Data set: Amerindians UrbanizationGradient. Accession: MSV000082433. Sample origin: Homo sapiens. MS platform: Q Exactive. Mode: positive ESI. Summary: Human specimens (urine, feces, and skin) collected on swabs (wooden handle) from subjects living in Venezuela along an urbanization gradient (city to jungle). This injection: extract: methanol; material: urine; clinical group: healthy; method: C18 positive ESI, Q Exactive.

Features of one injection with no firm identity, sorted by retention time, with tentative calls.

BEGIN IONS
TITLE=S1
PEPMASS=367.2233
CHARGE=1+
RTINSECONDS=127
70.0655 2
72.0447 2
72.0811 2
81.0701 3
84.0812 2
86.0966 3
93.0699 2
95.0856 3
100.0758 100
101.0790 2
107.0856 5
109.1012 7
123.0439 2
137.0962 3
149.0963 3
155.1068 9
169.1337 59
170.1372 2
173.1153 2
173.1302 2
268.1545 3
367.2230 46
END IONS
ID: Formula candidates: C19H31N2O5+, score 0.88. If C19H31N2O5+: peaks explained: 169.1337 C9H17N2O+, 155.1068 C9H15O2+, 109.1012 C8H13+, 107.0856 C8H11+, 100.0758 C5H10NO+. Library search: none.

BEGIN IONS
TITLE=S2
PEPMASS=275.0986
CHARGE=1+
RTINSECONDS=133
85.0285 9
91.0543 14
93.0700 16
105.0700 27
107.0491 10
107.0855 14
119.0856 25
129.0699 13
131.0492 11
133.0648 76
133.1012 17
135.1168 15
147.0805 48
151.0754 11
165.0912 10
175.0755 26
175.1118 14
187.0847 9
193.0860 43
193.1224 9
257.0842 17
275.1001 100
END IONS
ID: Best ion formula, uncertain: C12H16N2NaO4+. A better scan would help confirm this.
Peak assignments: 85.0285: C4H5O2+; 91.0543: C7H7+; 93.0700: C7H9+; 105.0700: C8H9+; 107.0491: C7H7O+; 107.0855: C8H11+; 119.0856: C9H11+; 129.0699: C10H9+; 131.0492: C9H7O+; 133.0648: C9H9O+; 133.1012: C10H13+; 135.1168: C10H15+; 147.0805: C10H11O+; 151.0754: C9H11O2+; 165.0912: C10H13O2+; 175.0755: C11H11O2+; 187.0847: C9H12N2NaO+ (C3H4O3 lost); 193.0860: C11H13O3+ (CH3N2NaO lost); 275.1001: precursor

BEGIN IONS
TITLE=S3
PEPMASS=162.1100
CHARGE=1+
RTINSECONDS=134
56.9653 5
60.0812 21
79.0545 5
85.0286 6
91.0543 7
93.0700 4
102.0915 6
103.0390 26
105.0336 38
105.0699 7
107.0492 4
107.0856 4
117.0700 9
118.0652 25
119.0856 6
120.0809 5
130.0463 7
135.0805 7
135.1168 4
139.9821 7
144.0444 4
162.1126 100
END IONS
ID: Best ion formula, uncertain: C7H16NO3+.

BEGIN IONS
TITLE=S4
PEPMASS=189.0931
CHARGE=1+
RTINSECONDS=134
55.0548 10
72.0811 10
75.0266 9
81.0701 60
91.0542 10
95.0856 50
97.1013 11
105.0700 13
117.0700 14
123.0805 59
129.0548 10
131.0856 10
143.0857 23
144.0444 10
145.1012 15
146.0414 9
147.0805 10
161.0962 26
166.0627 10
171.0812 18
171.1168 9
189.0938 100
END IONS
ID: Small ions: 143.0857 C11H11+, 131.0856 C10H11+, 117.0700 C9H9+, 105.0700 C8H9+, 97.1013 C7H13+, 95.0856 C7H11+, 81.0701 C6H9+, 55.0548 C4H7+. Formula: undetermined. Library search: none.

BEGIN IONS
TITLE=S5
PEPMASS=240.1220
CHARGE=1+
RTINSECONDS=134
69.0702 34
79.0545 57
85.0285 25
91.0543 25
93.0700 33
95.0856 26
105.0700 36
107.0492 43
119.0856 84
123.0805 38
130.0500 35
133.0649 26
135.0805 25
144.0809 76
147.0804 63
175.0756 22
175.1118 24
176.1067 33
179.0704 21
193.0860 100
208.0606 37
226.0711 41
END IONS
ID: Ion C12H18NO4+, likely [M+H]+ of C12H17NO4; structure open. Class: Carboxylic acids and derivatives.
Peak assignments: 69.0702: C5H9+; 79.0545: C6H7+; 85.0285: C4H5O2+; 91.0543: C7H7+; 93.0700: C7H9+; 95.0856: C7H11+; 105.0700: C8H9+; 107.0492: C7H7O+; 119.0856: C9H11+; 123.0805: C8H11O+; 130.0500: C5H8NO3+; 133.0649: C9H9O+; 135.0805: C9H11O+; 144.0809: C10H10N+ (C2H8O4 lost); 147.0804: C10H11O+ (C2H7NO3 lost); 175.0756: C11H11O2+ (CH7NO2 lost); 176.1067: C11H14NO+ (CH2O2 + H2O lost); 179.0704: C10H11O3+ (C2H7NO lost); 193.0860: C11H13O3+ (CH5NO lost)

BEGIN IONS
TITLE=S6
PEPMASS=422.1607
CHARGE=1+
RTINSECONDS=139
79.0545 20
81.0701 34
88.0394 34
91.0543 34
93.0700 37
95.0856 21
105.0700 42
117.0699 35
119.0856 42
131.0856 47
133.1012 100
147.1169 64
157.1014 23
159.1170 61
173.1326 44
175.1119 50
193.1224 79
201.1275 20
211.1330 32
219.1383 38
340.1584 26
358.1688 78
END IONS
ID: Small ions: 173.1326 C13H17+, 159.1170 C12H15+, 157.1014 C12H13+, 147.1169 C11H15+, 133.1012 C10H13+, 131.0856 C10H11+, 119.0856 C9H11+, 117.0699 C9H9+, 105.0700 C8H9+, 95.0856 C7H11+, 93.0700 C7H9+, 91.0543 C7H7+, 88.0394 C3H6NO2+, 81.0701 C6H9+, 79.0545 C6H7+. Formula candidates: C19H29NNaO6S+, score 0.15. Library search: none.

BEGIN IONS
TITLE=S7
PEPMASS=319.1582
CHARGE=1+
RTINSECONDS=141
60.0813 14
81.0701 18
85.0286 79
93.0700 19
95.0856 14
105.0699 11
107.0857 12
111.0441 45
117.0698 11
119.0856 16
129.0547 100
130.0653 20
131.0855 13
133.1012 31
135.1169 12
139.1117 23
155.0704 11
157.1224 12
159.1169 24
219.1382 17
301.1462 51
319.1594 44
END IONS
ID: Small ions: 159.1169 C12H15+, 157.1224 C9H17O2+, 155.0704 C8H11O3+, 135.1169 C10H15+, 133.1012 C10H13+, 131.0855 C10H11+, 130.0653 C9H8N+, 119.0856 C9H11+, 117.0698 C9H9+, 107.0857 C8H11+, 105.0699 C8H9+, 95.0856 C7H11+, 93.0700 C7H9+, 85.0286 C4H5O2+, 81.0701 C6H9+, 60.0813 C3H10N+. Formula: undetermined. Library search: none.

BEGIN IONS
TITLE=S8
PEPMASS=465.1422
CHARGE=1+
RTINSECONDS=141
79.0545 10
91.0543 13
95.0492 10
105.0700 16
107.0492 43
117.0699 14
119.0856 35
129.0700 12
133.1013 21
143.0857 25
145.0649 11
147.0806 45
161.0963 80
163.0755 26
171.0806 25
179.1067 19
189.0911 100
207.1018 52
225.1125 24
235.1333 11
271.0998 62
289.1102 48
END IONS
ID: Precursor loses C6H8O6 to 289.1102. Formula candidates: C19H29O11S+, score 0.82; C21H26N2O8P+, score 0.14. The first would be C19H28O11S as [M+H]+. If C19H29O11S+: assigned ions: 289.1102 C13H21O5S+, 271.0998 C13H19O4S+, 235.1333 C14H19O3+, 225.1125 C12H17O4+, 207.1018 C12H15O3+, 189.0911 C12H13O2+, 179.1067 C11H15O2+, 171.0806 C12H11O+, 163.0755 C10H11O2+, 161.0963 C11H13O+, 147.0806 C10H11O+, 145.0649 C10H9O+, 143.0857 C11H11+, 133.1013 C10H13+, 129.0700 C10H9+, 119.0856 C9H11+, 117.0699 C9H9+, 107.0492 C7H7O+, 105.0700 C8H9+, 95.0492 C6H7O+, 91.0543 C7H7+, 79.0545 C6H7+. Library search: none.
